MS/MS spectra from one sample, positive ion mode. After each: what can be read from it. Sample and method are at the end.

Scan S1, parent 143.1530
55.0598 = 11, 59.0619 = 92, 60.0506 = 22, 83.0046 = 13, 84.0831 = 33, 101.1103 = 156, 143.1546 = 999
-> Ion formula probably C8H19N2+. This scan alone may not settle the call. It comes off at 70 s.

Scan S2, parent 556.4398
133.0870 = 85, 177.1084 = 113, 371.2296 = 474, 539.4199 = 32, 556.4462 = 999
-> [M+NH4]+ of C28H58O9; a weak lead is Octaethylene glycol monododecyl ether, CCCCCCCCCCCCOCCOCCOCCOCCOCCOCCOCCOCCO or something close to it. Class: Organooxygen compounds. It comes off at 162 s.
Peak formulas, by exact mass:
- m/z 556.4462 C28H62NO9+ (precursor)
- m/z 539.4199 C28H59O9+ loss of NH3
- m/z 371.2296 C16H35O9+ loss of C12H27N
- m/z 133.0870 C6H13O3+
Candidates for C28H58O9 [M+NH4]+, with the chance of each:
- Octaethylene glycol monododecyl ether, CCCCCCCCCCCCOCCOCCOCCOCCOCCOCCOCCOCCO 0.41
- other 0.59

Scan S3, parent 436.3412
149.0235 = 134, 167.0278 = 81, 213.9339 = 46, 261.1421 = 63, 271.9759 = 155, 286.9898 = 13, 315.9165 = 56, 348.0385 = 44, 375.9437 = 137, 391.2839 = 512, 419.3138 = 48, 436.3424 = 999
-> Likely formula C26H42O4 ([M+NH4]+, ion C26H46NO4+). Class: Benzene and substituted derivatives. This scan alone may not settle the call. It comes off at 481 s.
Peak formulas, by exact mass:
- m/z 436.3424 C26H46NO4+ (precursor)
- m/z 419.3138 C26H43O4+ loss of NH3
- m/z 391.2839 C24H39O4+ loss of C2H7N
- m/z 149.0235 C8H5O3+

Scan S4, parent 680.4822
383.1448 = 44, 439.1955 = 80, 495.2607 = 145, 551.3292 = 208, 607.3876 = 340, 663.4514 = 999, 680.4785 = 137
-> [M+NH4]+ of C42H63O4P, probably Tris(2,4-di-tert-butylphenyl)phosphate, CC(C)(C)c1ccc(OP(=O)(Oc2ccc(C(C)(C)C)cc2C(C)(C)C)Oc2ccc(C(C)(C)C)cc2C(C)(C)C)c(C(C)(C)C)c1. Class: Organic phosphoric acids and derivatives. It comes off at 486 s.
Peak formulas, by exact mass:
- m/z 680.4785 C42H67NO4P+ (precursor)
- m/z 663.4514 C42H64O4P+ loss of NH3
- m/z 607.3876 C38H56O4P+ loss of C4H11N
- m/z 551.3292 C34H48O4P+ loss of C8H19N
Candidates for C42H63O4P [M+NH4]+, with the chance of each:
- Tris(2,4-di-tert-butylphenyl)phosphate, CC(C)(C)c1ccc(OP(=O)(Oc2ccc(C(C)(C)C)cc2C(C)(C)C)Oc2ccc(C(C)(C)C)cc2C(C)(C)C)c(C(C)(C)C)c1 0.73
- other 0.27

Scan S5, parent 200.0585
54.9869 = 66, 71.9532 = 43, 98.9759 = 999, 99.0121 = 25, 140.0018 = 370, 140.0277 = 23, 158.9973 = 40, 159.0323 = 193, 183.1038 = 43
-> Reads as calcium adduct ion (CaC7H14NO3+). It comes off at 1106 s.

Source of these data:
Run type: standard
Material: lipid standards
Method: QTOF positive mode
Study: Metabolomics Workbench ST000777 - GNPS - Metabolic Adaptations to Chronic and Acute Exercise in Overweight Adults (ATX-Study) preliminary data
Keywords: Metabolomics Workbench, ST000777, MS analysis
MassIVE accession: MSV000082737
